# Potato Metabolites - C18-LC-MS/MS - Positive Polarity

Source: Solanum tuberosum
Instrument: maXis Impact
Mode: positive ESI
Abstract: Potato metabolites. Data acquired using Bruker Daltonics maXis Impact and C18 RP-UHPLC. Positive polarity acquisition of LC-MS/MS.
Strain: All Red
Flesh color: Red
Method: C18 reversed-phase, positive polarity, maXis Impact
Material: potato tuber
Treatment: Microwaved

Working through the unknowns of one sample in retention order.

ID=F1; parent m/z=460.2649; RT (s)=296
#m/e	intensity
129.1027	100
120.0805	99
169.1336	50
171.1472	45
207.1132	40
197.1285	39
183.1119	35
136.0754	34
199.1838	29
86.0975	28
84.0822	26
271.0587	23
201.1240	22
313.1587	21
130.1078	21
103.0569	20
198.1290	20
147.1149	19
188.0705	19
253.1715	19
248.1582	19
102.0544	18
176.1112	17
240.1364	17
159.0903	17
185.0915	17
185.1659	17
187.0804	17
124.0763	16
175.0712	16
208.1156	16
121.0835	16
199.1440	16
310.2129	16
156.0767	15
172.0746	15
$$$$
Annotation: Small ions: 124.0763 C7H10NO+, 102.0544 C4H8NO2+, 86.0975 C5H12N+. Possible markers: 86.0975 (leucine or isoleucine immonium).

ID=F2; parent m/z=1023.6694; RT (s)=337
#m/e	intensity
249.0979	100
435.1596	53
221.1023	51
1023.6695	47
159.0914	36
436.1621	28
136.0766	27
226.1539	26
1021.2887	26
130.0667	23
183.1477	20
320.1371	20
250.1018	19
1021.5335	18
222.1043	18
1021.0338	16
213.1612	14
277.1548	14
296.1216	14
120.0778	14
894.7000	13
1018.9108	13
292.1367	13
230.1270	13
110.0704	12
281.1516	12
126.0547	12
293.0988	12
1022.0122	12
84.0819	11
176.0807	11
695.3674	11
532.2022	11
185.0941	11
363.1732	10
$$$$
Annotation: Small ions: 159.0914 C10H11N2+, 136.0766 C8H10NO+, 84.0819 C5H10N+. Possible markers: 159.0914 (tryptophan immonium), 136.0766 (tyrosine immonium).

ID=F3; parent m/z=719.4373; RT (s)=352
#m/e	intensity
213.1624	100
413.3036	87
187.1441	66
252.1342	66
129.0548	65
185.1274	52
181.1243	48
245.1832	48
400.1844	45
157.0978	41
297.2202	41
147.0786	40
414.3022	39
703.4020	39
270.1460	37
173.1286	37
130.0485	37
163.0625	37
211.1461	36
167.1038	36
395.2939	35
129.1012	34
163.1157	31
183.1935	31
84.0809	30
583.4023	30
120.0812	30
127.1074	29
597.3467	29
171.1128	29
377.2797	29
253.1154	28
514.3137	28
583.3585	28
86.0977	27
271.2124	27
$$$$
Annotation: Small ions: 86.0977 C5H12N+, 84.0809 C5H10N+. Possible markers: 86.0977 (leucine or isoleucine immonium), 84.0809 (lysine or pipecolate immonium).

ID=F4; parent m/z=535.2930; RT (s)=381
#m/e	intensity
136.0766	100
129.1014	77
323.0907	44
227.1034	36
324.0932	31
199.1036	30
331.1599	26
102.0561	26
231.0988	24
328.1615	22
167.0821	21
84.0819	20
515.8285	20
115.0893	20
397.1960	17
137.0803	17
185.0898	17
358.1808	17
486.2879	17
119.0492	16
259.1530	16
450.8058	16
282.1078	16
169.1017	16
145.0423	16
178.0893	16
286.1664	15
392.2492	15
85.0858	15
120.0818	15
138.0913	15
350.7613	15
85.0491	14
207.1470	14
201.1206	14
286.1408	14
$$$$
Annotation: Small ions: 169.1017 C13H13+, 136.0766 C8H10NO+, 102.0561 C4H8NO2+, 84.0819 C5H10N+. Possible markers: 136.0766 (tyrosine immonium), 84.0819 (lysine or pipecolate immonium).

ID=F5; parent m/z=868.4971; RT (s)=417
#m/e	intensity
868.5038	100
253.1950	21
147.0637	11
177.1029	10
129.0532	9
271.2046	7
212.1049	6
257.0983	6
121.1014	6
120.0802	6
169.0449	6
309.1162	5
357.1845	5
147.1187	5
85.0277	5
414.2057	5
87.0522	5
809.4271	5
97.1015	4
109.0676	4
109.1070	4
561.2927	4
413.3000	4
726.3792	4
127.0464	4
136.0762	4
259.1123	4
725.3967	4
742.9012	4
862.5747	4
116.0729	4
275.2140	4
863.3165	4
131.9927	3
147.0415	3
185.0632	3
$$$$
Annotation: Losses from the precursor: C3H9N to 809.4271. Small ions: 121.1014 C9H13+, 97.1015 C7H13+.

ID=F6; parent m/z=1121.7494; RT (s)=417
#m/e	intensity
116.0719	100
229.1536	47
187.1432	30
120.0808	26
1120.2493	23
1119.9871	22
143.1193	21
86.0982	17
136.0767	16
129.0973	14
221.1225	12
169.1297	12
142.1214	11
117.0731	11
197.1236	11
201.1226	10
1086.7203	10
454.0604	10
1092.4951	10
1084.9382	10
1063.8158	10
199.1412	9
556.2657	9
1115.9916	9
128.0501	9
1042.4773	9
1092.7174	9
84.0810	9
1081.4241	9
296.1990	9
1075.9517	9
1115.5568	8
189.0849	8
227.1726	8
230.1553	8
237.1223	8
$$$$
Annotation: Losses from the precursor: H2O + NH3 to 1086.7203. Small ions: 136.0767 C8H10NO+, 128.0501 C9H6N+, 84.0810 C5H10N+. Possible markers: 136.0767 (tyrosine immonium).

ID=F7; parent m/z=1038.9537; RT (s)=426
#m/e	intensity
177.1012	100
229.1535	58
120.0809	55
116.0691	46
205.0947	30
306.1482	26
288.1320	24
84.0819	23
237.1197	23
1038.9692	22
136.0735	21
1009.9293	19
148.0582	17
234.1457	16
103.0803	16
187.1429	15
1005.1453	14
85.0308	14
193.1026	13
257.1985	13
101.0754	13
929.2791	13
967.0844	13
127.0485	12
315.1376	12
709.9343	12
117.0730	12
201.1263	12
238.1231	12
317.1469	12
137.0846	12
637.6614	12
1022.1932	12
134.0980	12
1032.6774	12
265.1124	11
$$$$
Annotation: Small ions: 84.0819 C5H10N+. Possible markers: 84.0819 (lysine or pipecolate immonium).

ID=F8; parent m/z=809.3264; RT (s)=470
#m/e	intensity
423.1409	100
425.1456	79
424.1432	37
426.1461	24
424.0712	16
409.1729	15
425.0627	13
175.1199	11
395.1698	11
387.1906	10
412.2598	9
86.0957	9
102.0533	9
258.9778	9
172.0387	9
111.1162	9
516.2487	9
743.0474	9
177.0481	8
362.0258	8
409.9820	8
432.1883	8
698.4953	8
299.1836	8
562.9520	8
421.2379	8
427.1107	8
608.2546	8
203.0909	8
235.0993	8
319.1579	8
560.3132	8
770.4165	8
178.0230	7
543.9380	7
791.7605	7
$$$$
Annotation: Small ions: 111.1162 C8H15+, 86.0957 C5H12N+.

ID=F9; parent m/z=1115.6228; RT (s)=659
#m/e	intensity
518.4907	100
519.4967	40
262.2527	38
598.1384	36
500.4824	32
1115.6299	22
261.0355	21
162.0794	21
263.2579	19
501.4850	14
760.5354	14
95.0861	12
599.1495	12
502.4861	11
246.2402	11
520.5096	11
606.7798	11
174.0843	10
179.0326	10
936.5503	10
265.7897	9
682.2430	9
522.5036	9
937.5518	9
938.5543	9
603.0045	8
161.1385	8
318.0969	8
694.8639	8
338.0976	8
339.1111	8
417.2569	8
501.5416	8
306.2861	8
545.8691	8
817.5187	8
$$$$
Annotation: Small ions: 95.0861 C7H11+.
